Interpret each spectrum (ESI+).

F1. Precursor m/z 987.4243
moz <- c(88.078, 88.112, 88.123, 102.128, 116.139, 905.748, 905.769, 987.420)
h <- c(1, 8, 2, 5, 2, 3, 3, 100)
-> By mass alone: 102.128 C6H16N+, 88.112 C5H14N+. Elutes at 626 s.

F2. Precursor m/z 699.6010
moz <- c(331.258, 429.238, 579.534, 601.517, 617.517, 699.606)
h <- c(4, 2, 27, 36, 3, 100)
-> Likely inorganic or metal-containing ion. Elutes at 658 s.

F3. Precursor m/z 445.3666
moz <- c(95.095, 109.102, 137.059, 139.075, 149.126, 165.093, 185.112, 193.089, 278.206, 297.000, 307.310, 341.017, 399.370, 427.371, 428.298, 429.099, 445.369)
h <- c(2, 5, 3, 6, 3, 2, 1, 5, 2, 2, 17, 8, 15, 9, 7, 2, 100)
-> Composition C29H49O3+; not identified further. A better scan would help confirm this. Elutes at 670 s.

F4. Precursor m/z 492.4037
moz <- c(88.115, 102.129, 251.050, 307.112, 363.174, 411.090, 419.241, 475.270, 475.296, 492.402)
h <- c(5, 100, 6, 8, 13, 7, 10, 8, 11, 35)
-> Tentative formulas, best first: C30H54NO4+ (score 0.13, explains 37%). By mass alone: 102.129 C6H16N+. Elutes at 660 s.

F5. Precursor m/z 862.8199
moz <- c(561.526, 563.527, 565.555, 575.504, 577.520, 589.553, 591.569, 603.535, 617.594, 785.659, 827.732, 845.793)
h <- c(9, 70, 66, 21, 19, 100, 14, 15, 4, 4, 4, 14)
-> Composition C55H108NO5+; not identified further. A better scan would help confirm this. Elutes at 659 s.

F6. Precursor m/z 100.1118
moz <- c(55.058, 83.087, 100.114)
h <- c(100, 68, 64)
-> Tentative composition C6H14N+. A better scan would help confirm this. Elutes at 667 s.

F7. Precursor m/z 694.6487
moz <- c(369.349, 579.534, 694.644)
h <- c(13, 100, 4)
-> Composition C47H84NO2+; not identified further. A better scan would help confirm this. Elutes at 660 s.

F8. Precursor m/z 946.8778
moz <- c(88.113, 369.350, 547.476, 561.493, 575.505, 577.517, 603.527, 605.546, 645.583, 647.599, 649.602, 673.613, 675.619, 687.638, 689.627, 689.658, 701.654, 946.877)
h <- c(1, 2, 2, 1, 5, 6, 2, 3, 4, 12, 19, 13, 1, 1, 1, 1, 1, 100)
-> Tentative composition C60H116NO6+. The call may need more than this one scan. Elutes at 671 s.

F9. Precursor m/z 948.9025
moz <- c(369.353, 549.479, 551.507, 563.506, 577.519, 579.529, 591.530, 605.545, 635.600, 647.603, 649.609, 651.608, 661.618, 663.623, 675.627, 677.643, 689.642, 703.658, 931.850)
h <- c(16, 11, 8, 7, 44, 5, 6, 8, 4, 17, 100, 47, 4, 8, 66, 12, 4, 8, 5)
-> Composition C60H118NO6+; not identified further. Class: Glycerolipids. Elutes at 683 s.

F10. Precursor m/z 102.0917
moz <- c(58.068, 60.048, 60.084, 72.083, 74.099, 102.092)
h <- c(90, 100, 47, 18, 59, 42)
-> Tentative composition C5H12NO+. Elutes at 672 s.

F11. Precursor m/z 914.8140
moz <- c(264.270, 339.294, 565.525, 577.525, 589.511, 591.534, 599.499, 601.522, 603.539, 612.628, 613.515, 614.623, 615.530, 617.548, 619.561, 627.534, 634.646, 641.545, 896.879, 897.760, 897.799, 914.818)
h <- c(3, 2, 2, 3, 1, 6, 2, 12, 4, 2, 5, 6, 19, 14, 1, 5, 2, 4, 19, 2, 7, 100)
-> Composition C58H108NO6+; not identified further. Elutes at 633 s.

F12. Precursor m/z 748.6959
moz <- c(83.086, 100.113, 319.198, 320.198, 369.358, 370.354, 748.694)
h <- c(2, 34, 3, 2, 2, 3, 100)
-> Tentative composition C51H90NO2+. Elutes at 640 s.

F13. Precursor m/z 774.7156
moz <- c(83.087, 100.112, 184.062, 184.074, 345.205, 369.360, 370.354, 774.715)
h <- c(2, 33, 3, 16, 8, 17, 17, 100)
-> By mass alone: 100.112 C6H14N+, 83.087 C6H11+. Elutes at 645 s.

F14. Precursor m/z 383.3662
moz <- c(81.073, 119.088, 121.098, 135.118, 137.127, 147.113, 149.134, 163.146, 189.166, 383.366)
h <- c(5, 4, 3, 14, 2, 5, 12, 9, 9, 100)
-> Composition C28H47+; not identified further. A better scan would help confirm this. Elutes at 649 s.

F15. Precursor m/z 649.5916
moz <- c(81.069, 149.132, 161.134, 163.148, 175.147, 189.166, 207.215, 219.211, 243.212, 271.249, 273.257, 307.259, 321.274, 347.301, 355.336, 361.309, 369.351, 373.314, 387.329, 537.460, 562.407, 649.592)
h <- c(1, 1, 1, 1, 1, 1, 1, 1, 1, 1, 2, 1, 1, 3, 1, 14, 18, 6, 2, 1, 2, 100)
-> Tentatively the lipid CE 18:2 (C45H76O2, [M+H]+). Elutes at 639 s.

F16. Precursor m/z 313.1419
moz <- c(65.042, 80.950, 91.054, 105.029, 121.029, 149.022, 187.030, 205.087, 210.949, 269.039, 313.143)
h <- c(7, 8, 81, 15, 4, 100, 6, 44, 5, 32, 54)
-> Composition C19H21O4+; not identified further. A better scan would help confirm this. Elutes at 686 s.

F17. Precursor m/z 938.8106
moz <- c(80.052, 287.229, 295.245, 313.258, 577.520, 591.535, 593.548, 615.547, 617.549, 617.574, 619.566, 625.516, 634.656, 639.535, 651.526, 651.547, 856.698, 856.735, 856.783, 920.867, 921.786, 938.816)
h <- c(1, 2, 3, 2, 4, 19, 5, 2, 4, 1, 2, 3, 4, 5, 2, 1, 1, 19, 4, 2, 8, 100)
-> Fragments: 856.783 C55H102NO5+, 639.535 C42H71O4+, 634.656 C42H84NO2+, 617.549 C40H73O4+, 591.535 C38H71O4+, 577.520 C37H69O4+. Tentative composition C60H108NO6+. Elutes at 631 s.

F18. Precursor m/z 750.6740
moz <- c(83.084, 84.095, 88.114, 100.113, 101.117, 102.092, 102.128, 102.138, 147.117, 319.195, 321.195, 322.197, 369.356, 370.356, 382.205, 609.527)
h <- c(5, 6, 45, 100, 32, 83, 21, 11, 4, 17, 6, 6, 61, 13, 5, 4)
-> By mass alone: 102.128 C6H16N+, 100.113 C6H14N+. Elutes at 640 s.

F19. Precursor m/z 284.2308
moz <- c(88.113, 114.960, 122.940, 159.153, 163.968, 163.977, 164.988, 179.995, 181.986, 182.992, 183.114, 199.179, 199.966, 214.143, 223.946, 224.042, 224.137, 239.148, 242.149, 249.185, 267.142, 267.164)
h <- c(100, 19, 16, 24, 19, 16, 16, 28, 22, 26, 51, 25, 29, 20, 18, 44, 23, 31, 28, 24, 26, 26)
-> By mass alone: 88.113 C5H14N+. Elutes at 701 s.

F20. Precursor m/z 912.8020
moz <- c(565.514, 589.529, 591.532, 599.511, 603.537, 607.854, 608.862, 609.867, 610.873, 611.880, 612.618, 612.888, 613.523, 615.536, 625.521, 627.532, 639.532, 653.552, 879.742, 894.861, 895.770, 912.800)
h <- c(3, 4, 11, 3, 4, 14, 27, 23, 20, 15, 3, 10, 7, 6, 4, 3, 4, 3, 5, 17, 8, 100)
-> Tentative composition C58H106NO6+. Elutes at 622 s.

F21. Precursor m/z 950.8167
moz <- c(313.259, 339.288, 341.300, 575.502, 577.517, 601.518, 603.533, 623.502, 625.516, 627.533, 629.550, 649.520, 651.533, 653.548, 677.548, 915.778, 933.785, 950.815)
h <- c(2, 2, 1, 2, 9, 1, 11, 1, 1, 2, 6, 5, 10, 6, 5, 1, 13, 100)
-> Peaks explained: 651.533 C43H71O4+, 649.520 C43H69O4+, 629.550 C41H73O4+, 627.533 C41H71O4+, 603.533 C39H71O4+, 575.502 C37H67O4+. Composition C61H108NO6+; not identified further. Elutes at 623 s.

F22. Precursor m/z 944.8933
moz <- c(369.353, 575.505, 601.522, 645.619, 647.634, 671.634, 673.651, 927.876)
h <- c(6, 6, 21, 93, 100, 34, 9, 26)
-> Tentative composition C61H118NO5+. Elutes at 687 s.

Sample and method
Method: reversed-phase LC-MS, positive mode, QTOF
Run type: pooled QC
Project: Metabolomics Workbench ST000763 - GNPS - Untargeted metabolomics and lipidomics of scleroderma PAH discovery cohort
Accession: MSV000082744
